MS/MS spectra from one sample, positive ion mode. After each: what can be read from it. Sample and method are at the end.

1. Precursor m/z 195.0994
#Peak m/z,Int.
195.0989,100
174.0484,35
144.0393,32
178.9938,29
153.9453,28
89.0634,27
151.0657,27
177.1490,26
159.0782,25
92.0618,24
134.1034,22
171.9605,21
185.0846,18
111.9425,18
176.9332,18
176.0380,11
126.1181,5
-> Tentative composition C9H16NaO3+. Another ion of the same compound would help confirm this. Much of the strong signal is not assigned to this ion. Elutes at 206 s.

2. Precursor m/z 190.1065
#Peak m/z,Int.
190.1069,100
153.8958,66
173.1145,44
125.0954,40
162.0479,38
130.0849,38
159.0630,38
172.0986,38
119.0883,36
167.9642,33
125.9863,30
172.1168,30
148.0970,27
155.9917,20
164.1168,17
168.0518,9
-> Tentative composition C8H16NO4+. A better scan would help confirm this. Much of the strong signal is not assigned to this ion. Elutes at 209 s.

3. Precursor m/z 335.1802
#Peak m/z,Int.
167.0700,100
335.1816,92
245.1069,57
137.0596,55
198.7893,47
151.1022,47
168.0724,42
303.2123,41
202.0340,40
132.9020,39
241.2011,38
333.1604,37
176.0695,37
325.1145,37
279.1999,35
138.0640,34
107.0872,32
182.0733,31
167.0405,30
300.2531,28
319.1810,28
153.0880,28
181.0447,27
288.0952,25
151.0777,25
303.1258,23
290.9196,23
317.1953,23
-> Tentative composition C17H28NaO5+. Another ion of the same compound would help confirm this. Much of the strong signal is not assigned to this ion. Elutes at 213 s.

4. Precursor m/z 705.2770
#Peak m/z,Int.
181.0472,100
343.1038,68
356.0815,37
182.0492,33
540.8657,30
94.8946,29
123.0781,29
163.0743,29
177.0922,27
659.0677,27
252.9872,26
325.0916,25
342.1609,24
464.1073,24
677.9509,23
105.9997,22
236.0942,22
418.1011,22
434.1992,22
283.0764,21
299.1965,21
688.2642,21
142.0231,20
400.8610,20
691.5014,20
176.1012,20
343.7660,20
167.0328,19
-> Composition C35H45O15+; not identified further. A better scan would help confirm this. Much of the strong signal is not assigned to this ion. Elutes at 214 s.

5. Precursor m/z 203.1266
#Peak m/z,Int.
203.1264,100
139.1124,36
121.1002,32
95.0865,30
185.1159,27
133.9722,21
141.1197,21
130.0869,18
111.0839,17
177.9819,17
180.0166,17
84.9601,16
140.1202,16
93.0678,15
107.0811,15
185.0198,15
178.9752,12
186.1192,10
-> Tentative composition C10H19O4+. Elutes at 217 s.

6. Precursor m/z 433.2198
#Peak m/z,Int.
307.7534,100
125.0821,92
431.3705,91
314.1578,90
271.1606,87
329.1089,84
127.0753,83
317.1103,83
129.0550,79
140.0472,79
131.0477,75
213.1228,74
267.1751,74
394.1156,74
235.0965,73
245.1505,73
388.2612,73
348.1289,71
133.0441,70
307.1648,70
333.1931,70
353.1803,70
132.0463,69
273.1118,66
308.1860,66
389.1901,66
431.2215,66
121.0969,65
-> Tentative composition C24H33O7+. A better scan would help confirm this. Much of the strong signal is not assigned to this ion. Elutes at 225 s.

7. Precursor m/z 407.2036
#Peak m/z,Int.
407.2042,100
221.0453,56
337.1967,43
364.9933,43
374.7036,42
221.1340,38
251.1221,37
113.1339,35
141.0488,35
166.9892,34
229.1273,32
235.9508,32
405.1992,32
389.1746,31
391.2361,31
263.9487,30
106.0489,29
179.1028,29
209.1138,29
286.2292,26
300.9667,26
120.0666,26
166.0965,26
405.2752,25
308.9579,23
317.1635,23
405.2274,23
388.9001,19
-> Low-mass fragments fit 106.0489 C3H8NO3+. Elutes at 230 s.

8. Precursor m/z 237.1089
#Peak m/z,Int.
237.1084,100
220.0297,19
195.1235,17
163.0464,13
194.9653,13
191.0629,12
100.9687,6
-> Composition C11H18NaO4+; not identified further. Another ion of the same compound would help confirm this. Elutes at 233 s.

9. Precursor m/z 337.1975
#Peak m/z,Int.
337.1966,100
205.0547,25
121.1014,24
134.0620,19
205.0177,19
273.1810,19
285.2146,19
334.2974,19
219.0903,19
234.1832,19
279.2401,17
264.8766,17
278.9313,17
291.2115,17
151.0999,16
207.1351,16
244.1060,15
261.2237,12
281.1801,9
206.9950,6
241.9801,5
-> Losses from the precursor: CH2O2 + H2O to 273.1810. Low-mass fragments fit 121.1014 C9H13+. Elutes at 249 s.

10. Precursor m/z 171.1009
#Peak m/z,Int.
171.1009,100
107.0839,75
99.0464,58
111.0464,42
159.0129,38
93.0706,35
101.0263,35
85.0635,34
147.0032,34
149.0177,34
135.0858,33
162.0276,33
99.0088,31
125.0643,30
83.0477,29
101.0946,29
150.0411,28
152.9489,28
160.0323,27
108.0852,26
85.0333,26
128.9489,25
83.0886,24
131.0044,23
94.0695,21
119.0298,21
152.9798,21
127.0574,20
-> Tentative composition C9H15O3+. Much of the strong signal is not assigned to this ion. Elutes at 252 s.

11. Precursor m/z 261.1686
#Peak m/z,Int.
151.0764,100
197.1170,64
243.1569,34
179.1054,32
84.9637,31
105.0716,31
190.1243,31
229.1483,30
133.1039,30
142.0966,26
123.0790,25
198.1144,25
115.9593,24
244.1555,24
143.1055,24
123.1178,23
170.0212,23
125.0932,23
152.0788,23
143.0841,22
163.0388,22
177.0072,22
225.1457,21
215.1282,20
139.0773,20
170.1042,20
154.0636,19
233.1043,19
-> Losses from the precursor: H2O to 243.1569, 2 H2O to 225.1457, C3H9NO2 to 170.1042. Low-mass fragments fit 123.1178 C9H15+. Formula candidates: C13H25O5+ 0.48. Elutes at 253 s.

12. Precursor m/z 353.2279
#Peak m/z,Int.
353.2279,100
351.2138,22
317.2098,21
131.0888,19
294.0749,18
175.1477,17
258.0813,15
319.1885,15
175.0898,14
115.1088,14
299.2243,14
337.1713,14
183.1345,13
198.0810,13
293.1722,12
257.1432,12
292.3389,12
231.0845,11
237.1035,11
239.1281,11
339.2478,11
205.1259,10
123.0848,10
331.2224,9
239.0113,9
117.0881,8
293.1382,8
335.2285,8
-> Tentative composition C18H34NaO5+. Another ion of the same compound would help confirm this. Elutes at 257 s.

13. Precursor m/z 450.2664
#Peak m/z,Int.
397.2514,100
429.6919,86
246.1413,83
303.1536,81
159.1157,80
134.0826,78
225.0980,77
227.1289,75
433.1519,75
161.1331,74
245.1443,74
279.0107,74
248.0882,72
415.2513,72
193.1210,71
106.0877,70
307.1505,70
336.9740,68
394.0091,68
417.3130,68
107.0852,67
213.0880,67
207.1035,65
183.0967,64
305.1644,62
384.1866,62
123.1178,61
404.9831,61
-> Tentative composition C21H40NO9+. A better scan would help confirm this. Elutes at 271 s.

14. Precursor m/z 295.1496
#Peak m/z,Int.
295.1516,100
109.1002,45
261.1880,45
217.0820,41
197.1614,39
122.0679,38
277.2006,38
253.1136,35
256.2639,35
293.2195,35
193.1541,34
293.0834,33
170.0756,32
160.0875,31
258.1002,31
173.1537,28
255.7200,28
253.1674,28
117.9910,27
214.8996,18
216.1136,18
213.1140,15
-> Tentative composition C14H24NaO5+. Another ion of the same compound would help confirm this. Much of the strong signal is not assigned to this ion. Elutes at 276 s.

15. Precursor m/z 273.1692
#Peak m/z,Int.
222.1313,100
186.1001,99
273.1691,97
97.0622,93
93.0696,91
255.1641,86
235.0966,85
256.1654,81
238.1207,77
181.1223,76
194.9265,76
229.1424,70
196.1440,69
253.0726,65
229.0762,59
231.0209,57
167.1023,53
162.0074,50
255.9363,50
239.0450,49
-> Tentative composition C14H25O5+. Another ion of the same compound would help confirm this. Much of the strong signal is not assigned to this ion. Elutes at 277 s.

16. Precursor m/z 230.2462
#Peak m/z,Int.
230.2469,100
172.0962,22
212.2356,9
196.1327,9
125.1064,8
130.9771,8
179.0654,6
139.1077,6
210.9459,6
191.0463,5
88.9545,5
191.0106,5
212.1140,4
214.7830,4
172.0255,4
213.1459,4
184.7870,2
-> Tentative composition C14H32NO+. A better scan would help confirm this. Elutes at 303 s.

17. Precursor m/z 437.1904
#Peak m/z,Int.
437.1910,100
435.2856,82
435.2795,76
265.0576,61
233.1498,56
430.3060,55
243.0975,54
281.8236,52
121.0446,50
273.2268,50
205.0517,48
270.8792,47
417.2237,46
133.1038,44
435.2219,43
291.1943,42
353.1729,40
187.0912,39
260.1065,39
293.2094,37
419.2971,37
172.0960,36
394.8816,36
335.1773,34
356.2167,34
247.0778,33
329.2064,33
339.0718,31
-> Tentative composition C24H30NaO6+. Another ion of the same compound would help confirm this. Much of the strong signal is not assigned to this ion. Elutes at 326 s.

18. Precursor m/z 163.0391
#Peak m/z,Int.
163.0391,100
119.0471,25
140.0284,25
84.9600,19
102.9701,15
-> Tentative composition C9H7O3+. A better scan would help confirm this. Elutes at 327 s.

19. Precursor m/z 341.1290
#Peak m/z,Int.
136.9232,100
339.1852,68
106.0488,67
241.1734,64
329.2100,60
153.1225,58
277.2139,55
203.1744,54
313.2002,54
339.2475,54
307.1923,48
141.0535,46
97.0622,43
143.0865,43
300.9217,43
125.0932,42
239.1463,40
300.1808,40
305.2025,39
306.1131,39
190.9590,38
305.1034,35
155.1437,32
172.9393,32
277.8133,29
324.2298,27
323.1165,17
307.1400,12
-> Losses from the precursor: H2O to 323.1165, H2S to 307.1400. Low-mass fragments fit 143.0865 C11H11+, 106.0488 C3H8NO3+. Elutes at 343 s.

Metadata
Sample origin: Homo sapiens
Instrument: maXis
This injection: clinical group: healthy; material: skin swab, Face; treatment: personal products before study; method: C18 positive ESI, maXis Q-TOF; time: week 0
Title: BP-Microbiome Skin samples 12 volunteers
